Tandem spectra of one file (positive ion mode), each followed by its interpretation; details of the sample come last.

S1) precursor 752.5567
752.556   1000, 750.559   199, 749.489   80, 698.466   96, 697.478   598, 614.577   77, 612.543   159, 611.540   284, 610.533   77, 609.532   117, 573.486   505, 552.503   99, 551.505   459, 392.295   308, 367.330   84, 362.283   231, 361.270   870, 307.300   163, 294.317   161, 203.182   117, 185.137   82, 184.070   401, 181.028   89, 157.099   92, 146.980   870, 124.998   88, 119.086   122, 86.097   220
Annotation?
Neutral losses: C2H8NO4P to 611.540. Main product ions: 573.486 C37H65O4+, 392.295 C27H38NO+, 361.270 C23H37O3+. Tentative composition C43H79NO7P+. Confidence 0.52. RT = 11.6 min

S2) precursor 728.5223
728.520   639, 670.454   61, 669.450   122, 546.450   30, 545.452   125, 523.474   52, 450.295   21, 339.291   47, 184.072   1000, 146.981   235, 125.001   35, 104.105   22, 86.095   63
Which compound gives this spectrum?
Neutral losses: C3H9N to 669.450. Tentative composition C38H76NNaO8P+. Class: Glycerophospholipids. Confidence 0.87. RT = 11.6 min

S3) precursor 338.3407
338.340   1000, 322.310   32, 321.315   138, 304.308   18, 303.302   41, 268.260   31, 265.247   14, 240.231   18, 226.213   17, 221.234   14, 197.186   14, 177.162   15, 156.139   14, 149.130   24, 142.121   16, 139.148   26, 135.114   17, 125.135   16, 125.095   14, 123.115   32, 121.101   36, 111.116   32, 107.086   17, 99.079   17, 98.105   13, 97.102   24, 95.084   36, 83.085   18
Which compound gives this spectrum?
Neutral losses: H2O + NH3 to 303.302. Assigned ions: 321.315 C22H41O+, 303.302 C22H39+. Tentatively the lipid FA 22:1 amide (C22H43NO, [M+H]+). Confidence 0.61. RT = 11.9 min

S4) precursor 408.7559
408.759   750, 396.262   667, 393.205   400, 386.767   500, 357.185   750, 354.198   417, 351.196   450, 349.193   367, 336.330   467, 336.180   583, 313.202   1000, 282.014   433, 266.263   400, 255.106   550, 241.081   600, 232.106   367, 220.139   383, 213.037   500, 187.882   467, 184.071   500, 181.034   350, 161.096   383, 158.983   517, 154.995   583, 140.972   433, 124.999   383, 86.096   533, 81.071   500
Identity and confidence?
No annotation. RT = 11.6 min

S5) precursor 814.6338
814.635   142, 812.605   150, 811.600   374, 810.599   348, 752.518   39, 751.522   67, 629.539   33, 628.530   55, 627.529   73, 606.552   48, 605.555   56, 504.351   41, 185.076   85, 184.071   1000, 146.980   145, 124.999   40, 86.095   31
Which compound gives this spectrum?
Fragment formulas: 606.552 C35H77NO4P+, 184.071 C5H15NO4P+, 124.999 C2H6O4P+. C46H89NO8P+; most likely C46H88NO8P as [M+H]+. No structure assigned. RT = 12.1 min

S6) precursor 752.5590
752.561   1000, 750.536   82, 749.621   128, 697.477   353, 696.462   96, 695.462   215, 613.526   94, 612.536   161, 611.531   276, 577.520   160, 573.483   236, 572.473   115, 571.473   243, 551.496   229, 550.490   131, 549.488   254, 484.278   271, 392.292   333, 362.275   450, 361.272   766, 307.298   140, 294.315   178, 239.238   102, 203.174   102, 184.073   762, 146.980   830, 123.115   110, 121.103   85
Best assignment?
Peaks explained: 361.272 C23H37O3+, 184.073 C5H15NO4P+. Tentative composition C43H79NO7P+. Class: Glycerophospholipids. Confidence 0.77. RT = 11.8 min

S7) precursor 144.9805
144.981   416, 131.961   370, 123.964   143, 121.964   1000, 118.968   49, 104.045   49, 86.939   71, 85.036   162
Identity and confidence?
Tentative composition C2H7ClO3P+. This scan alone may not settle the call. Some main peaks are unassigned, so the spectrum may be mixed. RT = 11.8 min

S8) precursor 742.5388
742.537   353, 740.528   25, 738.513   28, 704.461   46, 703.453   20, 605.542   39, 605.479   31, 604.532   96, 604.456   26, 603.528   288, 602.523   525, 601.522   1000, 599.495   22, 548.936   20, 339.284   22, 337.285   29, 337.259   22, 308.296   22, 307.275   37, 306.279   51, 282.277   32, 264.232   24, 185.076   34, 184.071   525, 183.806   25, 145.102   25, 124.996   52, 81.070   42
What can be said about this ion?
Neutral losses: C2H8NO4P to 601.522. Fragments: 602.523 C35H73NO4P+, 306.279 C20H36NO+, 184.071 C5H15NO4P+, 81.070 C6H9+. Composition C41H77NO8P+; not identified further. RT = 11.7 min

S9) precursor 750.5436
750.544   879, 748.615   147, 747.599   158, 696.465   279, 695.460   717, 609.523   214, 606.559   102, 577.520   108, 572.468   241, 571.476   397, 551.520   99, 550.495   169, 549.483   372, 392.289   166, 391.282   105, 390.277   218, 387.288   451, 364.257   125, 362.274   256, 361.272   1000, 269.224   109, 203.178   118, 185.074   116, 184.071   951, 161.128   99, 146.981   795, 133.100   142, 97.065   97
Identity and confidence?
Neutral losses: C2H8NO4P to 609.523. Composition C43H77NO7P+; not identified further. Class: Glycerophospholipids. This scan alone may not settle the call. Confidence 0.97. RT = 11.9 min

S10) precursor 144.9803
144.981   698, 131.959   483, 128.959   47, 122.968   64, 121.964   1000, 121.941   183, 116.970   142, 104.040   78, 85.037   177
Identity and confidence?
Likely inorganic or metal-containing ion. Confidence 0.80. RT = 12.3 min

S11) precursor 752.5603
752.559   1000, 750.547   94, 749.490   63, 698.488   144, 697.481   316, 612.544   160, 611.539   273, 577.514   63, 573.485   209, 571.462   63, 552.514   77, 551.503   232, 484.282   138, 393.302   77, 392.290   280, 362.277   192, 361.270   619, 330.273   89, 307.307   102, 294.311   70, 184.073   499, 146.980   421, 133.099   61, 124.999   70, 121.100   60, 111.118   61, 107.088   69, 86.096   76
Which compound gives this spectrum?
Neutral losses: C2H8NO4P to 611.539. Main product ions: 392.290 C20H43NO4P+, 361.270 C23H37O3+, 184.073 C5H15NO4P+. Tentative composition C43H79NO7P+. Confidence 0.52. RT = 11.7 min

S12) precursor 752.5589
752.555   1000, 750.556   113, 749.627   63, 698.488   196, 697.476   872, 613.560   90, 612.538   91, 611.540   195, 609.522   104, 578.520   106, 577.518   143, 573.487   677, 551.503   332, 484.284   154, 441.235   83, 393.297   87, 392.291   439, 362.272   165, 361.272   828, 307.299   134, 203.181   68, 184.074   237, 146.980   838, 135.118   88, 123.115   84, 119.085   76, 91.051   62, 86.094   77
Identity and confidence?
Neutral losses: C2H8NO4P to 611.540. Main product ions: 611.540 C41H71O3+, 573.487 C37H65O4+, 551.503 C35H67O4+, 484.284 C25H43NO6P+, 361.272 C23H37O3+, 184.074 C12H10NO+. Tentative composition C43H79NO7P+. Confidence 0.52. RT = 11.6 min

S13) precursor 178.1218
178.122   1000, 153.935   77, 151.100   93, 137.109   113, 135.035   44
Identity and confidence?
Tentative composition C11H16NO+. This scan alone may not settle the call. RT = 12.0 min

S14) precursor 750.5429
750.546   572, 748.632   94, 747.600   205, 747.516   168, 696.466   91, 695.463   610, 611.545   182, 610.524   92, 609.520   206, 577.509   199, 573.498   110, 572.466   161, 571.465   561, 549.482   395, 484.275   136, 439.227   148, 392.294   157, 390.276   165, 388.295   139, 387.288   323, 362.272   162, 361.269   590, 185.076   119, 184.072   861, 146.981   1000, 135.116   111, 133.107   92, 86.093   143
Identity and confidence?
Neutral losses: C2H8NO4P to 609.520. Composition C43H77NO7P+; not identified further. This scan alone may not settle the call. RT = 11.9 min

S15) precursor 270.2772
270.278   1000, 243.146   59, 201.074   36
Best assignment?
Tentative composition C17H36NO+. This scan alone may not settle the call. RT = 11.6 min

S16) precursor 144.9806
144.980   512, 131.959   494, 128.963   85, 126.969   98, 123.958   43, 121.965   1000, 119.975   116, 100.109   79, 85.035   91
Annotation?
Likely inorganic or metal-containing ion. Confidence 0.80. RT = 11.8 min

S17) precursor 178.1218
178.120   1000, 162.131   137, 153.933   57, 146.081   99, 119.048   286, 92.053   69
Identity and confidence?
Neutral losses: C3H9N to 119.048. RT = 11.8 min

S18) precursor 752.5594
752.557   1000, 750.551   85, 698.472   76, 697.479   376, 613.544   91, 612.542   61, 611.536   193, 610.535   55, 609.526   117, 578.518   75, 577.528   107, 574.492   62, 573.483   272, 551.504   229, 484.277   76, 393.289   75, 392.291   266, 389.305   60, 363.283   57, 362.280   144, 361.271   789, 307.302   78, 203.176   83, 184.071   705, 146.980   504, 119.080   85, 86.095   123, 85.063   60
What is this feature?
Neutral losses: C2H8NO4P to 611.536. Main product ions: 573.483 C37H65O4+, 361.271 C23H37O3+, 184.071 C5H15NO4P+. Tentative composition C43H79NO7P+. Confidence 0.52. RT = 11.6 min

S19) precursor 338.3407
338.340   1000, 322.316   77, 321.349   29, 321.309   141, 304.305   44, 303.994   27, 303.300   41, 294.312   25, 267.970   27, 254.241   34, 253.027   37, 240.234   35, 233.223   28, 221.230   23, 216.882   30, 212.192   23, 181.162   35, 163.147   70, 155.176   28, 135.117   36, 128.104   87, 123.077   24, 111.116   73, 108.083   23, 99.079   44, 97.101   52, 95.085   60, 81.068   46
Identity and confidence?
Main product ions: 163.147 C12H19+, 135.117 C10H15+, 111.116 C8H15+, 97.101 C7H13+, 95.085 C7H11+. Tentative composition C22H44NO+. RT = 11.9 min

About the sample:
Species: Mus musculus
Acquired on: maXis
Health: autism spectrum disorder model
Title: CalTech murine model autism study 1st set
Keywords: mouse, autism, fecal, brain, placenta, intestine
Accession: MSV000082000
